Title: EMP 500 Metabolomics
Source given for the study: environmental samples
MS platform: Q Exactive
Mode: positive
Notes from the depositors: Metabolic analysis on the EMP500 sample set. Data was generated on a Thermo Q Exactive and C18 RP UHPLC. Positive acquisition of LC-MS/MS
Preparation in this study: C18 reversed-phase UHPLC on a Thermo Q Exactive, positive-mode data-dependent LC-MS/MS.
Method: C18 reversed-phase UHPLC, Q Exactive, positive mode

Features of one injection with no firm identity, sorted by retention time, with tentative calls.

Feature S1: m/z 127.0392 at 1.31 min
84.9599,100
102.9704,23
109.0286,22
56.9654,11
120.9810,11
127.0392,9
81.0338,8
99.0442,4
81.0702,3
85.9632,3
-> Best ion formula, uncertain: C6H7O3+. Some main peaks are unassigned, so the spectrum may be mixed.

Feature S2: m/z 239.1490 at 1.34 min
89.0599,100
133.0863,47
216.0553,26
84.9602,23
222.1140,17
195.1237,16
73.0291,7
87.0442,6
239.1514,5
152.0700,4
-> Likely pentaethylene glycol, OCCOCCOCCOCCOCCO or a close isomer (C10H22O6, [M+H]+). Likely class: Organooxygen compounds.
Possible structures for C10H22O6 [M+H]+ (probability): 0.42 pentaethylene glycol, OCCOCCOCCOCCOCCO; 0.58 none of these
Peak assignments: 73.0291 = C3H5O2+ loss of C7H18O4; 87.0442 = C4H7O2+ loss of C6H16O4; 89.0599 = C4H9O2+ loss of C6H14O4; 133.0863 = C6H13O3+ loss of C4H10O3; 195.1237 = C8H19O5+ loss of C2H4O; 239.1514 = precursor

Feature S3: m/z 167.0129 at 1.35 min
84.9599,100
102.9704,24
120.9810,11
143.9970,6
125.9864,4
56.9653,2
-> Probably not a sample metabolite as such: calcium adduct ion, CaC5H7N2O2+.

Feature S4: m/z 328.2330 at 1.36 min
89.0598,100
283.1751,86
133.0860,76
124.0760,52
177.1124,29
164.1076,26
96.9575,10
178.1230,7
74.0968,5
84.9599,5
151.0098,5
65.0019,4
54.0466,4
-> Best ion formula, uncertain: C14H34NO7+. Likely class: Organooxygen compounds.
Peak assignments: 65.0019 = C4HO+; 89.0598 = C4H9O2+; 133.0860 = C6H13O3+ loss of C8H21NO4; 164.1076 = C10H14NO+ loss of C4H20O6; 177.1124 = C8H17O4+ loss of C6H17NO3; 178.1230 = C11H16NO+ loss of C3H18O6; 283.1751 = C12H27O7+ loss of C2H7N

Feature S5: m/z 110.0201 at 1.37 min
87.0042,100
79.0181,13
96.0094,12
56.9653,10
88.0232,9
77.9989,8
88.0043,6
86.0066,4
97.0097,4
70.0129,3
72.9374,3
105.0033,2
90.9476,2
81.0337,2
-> Probably not a sample metabolite as such: magnesium adduct ion, MgC2H4N3O+. This scan alone may not settle the call.

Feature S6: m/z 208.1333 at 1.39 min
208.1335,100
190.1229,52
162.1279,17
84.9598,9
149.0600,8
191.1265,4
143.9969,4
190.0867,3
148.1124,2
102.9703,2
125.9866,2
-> Best ion formula, uncertain: C12H18NO2+.
Peak assignments: 148.1124 = C10H14N+ loss of C2H4O2; 149.0600 = C9H9O2+ loss of C3H9N; 162.1279 = C11H16N+ loss of CH2O2; 190.1229 = C12H16NO+ loss of H2O; 208.1335 = precursor

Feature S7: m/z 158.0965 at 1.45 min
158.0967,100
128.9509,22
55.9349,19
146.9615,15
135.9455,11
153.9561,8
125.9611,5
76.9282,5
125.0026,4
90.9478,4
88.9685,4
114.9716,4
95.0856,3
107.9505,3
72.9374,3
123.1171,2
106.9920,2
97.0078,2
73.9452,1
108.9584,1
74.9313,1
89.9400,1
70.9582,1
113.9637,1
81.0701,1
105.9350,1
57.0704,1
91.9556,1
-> No confident match or formula.

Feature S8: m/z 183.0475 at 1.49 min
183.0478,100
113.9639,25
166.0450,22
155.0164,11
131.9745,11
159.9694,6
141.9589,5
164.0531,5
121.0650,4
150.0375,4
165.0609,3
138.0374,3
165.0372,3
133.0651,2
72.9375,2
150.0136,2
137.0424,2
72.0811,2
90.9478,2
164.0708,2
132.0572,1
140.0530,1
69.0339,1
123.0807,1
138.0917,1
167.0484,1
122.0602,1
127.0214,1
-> Ion formula C9H11O2S+; adduct and structure open. This scan alone may not settle the call.

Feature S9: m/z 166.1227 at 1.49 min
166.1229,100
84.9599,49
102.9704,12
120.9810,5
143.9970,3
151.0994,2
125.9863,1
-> Best ion formula, uncertain: C10H16NO+.

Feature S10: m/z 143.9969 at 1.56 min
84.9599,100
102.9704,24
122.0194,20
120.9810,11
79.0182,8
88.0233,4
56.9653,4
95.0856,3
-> Likely inorganic or metal-containing ion.

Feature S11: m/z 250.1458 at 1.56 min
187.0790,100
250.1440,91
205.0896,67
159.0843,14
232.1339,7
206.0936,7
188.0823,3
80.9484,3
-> Best ion formula, uncertain: C14H20NO3+. Some main peaks are unassigned, so the spectrum may be mixed.

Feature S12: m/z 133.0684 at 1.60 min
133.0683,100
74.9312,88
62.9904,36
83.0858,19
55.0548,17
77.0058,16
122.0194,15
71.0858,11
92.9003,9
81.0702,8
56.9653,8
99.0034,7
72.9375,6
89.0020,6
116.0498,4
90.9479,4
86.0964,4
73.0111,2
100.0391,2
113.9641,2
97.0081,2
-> Best ion formula, uncertain: C6H13OS+.

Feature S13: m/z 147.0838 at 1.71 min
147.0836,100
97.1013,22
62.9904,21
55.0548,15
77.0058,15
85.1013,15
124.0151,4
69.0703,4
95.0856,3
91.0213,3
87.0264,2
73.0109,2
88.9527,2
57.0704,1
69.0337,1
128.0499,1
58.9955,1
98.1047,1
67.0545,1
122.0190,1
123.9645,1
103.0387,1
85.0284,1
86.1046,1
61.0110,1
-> C7H15OS+; most likely C7H14OS as [M+H]+. No structure assigned.
Peak assignments: 55.0548 = C4H7+ loss of C3H8OS; 57.0704 = C4H9+ loss of C3H6OS; 58.9955 = C2H3S+ loss of C5H12O; 62.9904 = CH3OS+ loss of C6H12; 69.0337 = C4H5O+ loss of C3H10S; 69.0703 = C5H9+ loss of C2H6OS; 73.0109 = C3H5S+ loss of C4H10O; 77.0058 = C2H5OS+ loss of C5H10; 85.1013 = C6H13+ loss of CH2OS; 87.0264 = C4H7S+ loss of C3H8O; 91.0213 = C3H7OS+ loss of C4H8; 95.0856 = C7H11+ loss of H4OS; 97.1013 = C7H13+ loss of H2OS; 147.0836 = precursor

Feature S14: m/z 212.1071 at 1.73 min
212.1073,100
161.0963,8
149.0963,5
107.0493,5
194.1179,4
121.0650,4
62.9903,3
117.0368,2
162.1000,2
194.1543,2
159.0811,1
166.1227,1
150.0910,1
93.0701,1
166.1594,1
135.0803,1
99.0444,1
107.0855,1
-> Best ion formula, uncertain: C14H14NO+.

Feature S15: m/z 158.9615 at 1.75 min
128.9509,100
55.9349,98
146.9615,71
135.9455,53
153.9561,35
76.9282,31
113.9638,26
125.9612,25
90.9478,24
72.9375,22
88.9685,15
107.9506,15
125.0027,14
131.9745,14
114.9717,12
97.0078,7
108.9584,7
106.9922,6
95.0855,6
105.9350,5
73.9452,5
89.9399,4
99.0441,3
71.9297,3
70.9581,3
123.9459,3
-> Likely inorganic or metal-containing ion.

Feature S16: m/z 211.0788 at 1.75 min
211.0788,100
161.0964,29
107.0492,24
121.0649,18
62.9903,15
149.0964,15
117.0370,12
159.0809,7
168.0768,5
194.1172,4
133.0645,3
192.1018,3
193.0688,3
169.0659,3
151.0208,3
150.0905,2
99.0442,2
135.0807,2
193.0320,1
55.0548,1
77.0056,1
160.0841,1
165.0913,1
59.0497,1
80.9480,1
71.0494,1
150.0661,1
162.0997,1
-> Best ion formula, uncertain: C11H15O2S+.
Peak assignments: 55.0548 = C4H7+ loss of C7H8O2S; 59.0497 = C3H7O+ loss of C8H8OS; 62.9903 = CH3OS+ loss of C10H12O; 71.0494 = C4H7O+ loss of C7H8OS; 77.0056 = C2H5OS+ loss of C9H10O; 99.0442 = C5H7O2+ loss of C6H8S; 107.0492 = C7H7O+ loss of C4H8OS; 117.0370 = C5H9OS+ loss of C6H6O; 121.0649 = C8H9O+ loss of C3H6OS; 133.0645 = C9H9O+ loss of C2H6OS; 135.0807 = C9H11O+ loss of C2H4OS; 149.0964 = C10H13O+ loss of CH2OS; 151.0208 = C8H7OS+ loss of C3H8O; 159.0809 = C11H11O+ loss of H4OS; 161.0964 = C11H13O+ loss of H2OS; 165.0913 = C10H13O2+ loss of CH2S; 193.0688 = C11H13OS+ loss of H2O; 211.0788 = precursor

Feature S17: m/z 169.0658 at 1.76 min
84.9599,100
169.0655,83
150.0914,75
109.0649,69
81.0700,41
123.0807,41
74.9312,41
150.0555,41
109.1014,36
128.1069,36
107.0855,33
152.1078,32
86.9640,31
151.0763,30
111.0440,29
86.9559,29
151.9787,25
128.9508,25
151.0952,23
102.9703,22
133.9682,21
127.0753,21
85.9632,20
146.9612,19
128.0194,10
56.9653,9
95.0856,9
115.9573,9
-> Best ion formula, uncertain: C7H14NaOS+. This ion alone may not settle the call. Some main peaks are unassigned, so the spectrum may be mixed.

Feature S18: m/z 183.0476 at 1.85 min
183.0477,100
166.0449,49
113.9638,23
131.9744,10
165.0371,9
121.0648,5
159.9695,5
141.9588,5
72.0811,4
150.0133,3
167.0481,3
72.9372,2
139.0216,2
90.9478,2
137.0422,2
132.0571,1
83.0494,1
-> C9H11O2S+; most likely C9H10O2S as [M+H]+. No structure assigned. This scan alone may not settle the call.
Peak assignments: 121.0648 = C8H9O+ loss of CH2OS; 165.0371 = C9H9OS+ loss of H2O; 166.0449 = C9H10OS+•; 183.0477 = precursor

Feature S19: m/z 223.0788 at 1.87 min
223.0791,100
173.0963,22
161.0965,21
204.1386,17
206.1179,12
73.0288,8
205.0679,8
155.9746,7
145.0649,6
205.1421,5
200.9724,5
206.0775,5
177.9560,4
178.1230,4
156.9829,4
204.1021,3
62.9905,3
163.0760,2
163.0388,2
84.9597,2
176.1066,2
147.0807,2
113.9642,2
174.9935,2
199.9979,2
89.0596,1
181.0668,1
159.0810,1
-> Best ion formula, uncertain: C12H15O2S+.
Peak assignments: 62.9905 = CH3OS+ loss of C11H12O; 73.0288 = C3H5O2+ loss of C9H10S; 145.0649 = C10H9O+ loss of C2H6OS; 147.0807 = C10H11O+ loss of C2H4OS; 159.0810 = C11H11O+ loss of CH4OS; 161.0965 = C11H13O+ loss of CH2OS; 163.0760 = C10H11O2+ loss of C2H4S; 173.0963 = C12H13O+ loss of H2OS; 205.0679 = C12H13OS+ loss of H2O; 223.0791 = precursor
